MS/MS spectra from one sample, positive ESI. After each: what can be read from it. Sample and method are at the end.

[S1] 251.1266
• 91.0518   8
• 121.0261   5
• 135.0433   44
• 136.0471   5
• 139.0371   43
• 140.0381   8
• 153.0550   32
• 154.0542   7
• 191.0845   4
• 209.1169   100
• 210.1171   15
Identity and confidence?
Ion formula probably C14H19O4+. This ion alone may not settle the call. Observed at 5.4 min.
Peak assignments: 135.0433: C8H7O2+; 139.0371: C7H7O3+; 209.1169: C12H17O3+

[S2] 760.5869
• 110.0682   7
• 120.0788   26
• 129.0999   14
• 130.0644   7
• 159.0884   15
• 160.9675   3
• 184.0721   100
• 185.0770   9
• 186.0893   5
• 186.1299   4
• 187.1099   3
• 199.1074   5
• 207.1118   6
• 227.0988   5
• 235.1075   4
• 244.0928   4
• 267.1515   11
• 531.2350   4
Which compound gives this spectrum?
C42H83NO8P+; most likely C42H82NO8P as [M+H]+. No structure assigned. A better scan would help confirm this. Observed at 5.4 min.
Peak assignments: 120.0788: C8H10N+; 130.0644: C9H8N+; 184.0721: C5H15NO4P+; 186.0893: C12H12NO+; 199.1074: C7H20O4P+; 207.1118: C9H20O3P+; 235.1075: C10H20O4P+

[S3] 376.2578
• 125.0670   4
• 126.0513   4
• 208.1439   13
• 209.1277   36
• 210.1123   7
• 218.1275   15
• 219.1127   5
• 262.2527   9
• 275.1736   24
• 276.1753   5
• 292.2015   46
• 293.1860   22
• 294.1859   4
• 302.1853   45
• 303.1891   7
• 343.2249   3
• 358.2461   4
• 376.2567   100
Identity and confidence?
Ion formula C21H34N3O3+; adduct and structure open. Observed at 5.5 min.
Peak assignments: 209.1277: C11H17N2O2+; 218.1275: C12H16N3O+; 275.1736: C16H23N2O2+; 358.2461: C21H32N3O2+; 376.2567: C21H34N3O3+ precursor

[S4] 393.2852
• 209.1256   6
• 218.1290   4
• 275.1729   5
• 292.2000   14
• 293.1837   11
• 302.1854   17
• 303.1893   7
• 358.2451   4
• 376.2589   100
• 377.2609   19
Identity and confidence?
Tentatively CC(C)(C)C(=O)Nc1cc(NC(=O)C(C)(C)C)cc(NC(=O)C(C)(C)C)c1 (C21H33N3O3, [M+NH4]+). Class: Benzene and substituted derivatives. Observed at 5.5 min.
Structure candidates for C21H33N3O3 [M+NH4]+, most likely first: CC(C)(C)C(=O)Nc1cc(NC(=O)C(C)(C)C)cc(NC(=O)C(C)(C)C)c1, p=67%; N-[3,5-bis(2-methylbutanoylamino)phenyl]-2-methylbutanamide, CCC(C)C(=O)Nc1cc(NC(=O)C(C)CC)cc(NC(=O)C(C)CC)c1, p=5%; not listed, p=28%
Peak assignments: 209.1256: C11H17N2O2+; 275.1729: C16H23N2O2+; 292.2000: C16H26N3O2+; 293.1837: C16H25N2O3+; 302.1854: C19H26O3+•; 376.2589: C21H34N3O3+

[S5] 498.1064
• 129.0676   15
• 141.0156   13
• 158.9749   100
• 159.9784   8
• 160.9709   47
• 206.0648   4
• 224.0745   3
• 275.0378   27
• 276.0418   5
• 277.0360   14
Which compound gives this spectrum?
Ion formula probably C23H26Cl2NO7+. Observed at 5.5 min.
Peak assignments: 129.0676: C10H9+; 158.9749: C7H5Cl2+; 160.9709: C4HO7+; 275.0378: C16H13Cl2+; 277.0360: C12H15Cl2O3+

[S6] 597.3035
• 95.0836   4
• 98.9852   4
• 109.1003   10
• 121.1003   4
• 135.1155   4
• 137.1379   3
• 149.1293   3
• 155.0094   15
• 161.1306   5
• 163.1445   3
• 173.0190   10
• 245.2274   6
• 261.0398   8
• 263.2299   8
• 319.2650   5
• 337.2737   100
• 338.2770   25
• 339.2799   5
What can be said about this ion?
Ion formula probably C27H50O12P+. A better scan would help confirm this. Observed at 6.1 min.

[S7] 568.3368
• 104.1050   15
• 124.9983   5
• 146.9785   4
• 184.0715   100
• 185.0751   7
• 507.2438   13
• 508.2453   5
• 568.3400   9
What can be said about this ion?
Likely the lipid LPC 22:6 (C30H50NO7P, [M+H]+). Observed at 6.3 min.
Peak assignments: 104.1050: C5H14NO+; 124.9983: C2H6O4P+; 184.0715: C5H15NO4P+; 568.3400: C30H51NO7P+ precursor

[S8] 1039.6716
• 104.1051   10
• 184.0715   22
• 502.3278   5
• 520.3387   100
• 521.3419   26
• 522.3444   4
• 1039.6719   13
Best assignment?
Ion formula probably C52H101N2O14P2+. Some main peaks are unassigned, so the spectrum may be mixed. Observed at 6.3 min.

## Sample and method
Organism: Homo sapiens
Instrument: maXis
Material: plasma
Dataset: S aureus infection biomarkers
Keywords: GNPS, Metabolomics, plasma, human
